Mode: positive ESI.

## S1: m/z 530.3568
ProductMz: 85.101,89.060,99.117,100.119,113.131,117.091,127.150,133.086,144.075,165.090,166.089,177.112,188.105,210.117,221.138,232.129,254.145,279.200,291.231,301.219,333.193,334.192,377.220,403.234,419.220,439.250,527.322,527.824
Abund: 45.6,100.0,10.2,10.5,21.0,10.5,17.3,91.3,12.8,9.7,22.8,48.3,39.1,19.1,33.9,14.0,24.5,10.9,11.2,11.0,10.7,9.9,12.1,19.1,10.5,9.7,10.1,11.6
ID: Fragments with one fitting formula: 99.117 C7H15+, 89.060 C4H9O2+, 85.101 C6H13+. Often a marker: 89.060 (polyethylene glycol unit); isomers are possible. Formula: undetermined. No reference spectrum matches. Eluted at 376 s.

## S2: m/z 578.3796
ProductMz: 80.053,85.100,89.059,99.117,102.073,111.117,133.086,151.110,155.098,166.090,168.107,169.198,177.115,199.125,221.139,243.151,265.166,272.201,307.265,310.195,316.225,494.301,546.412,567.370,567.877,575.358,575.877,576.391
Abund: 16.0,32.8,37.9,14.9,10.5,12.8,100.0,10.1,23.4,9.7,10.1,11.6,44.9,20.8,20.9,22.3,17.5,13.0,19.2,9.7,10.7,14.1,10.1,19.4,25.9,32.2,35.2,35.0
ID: Fragments with one fitting formula: 111.117 C8H15+, 99.117 C7H15+. Formula: undetermined. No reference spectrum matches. Eluted at 358 s.

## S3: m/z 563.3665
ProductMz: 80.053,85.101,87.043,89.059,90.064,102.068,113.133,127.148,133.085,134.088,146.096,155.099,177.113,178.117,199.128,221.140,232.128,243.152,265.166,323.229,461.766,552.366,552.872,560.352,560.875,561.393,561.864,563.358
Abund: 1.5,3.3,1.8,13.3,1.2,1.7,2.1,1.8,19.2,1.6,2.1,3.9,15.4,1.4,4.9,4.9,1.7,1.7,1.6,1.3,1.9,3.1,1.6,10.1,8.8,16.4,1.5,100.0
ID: Fragments with one fitting formula: 146.096 C10H12N+, 127.148 C9H19+, 113.133 C8H17+, 85.101 C6H13+. Formula: undetermined. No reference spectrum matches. Eluted at 374 s.

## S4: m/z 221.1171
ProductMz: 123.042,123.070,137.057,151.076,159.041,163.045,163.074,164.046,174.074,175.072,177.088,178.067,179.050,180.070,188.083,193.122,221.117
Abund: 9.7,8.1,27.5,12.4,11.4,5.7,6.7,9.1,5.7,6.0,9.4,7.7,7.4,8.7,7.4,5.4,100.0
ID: The ion is C13H17O3+. A better scan would help confirm this. Eluted at 406 s.
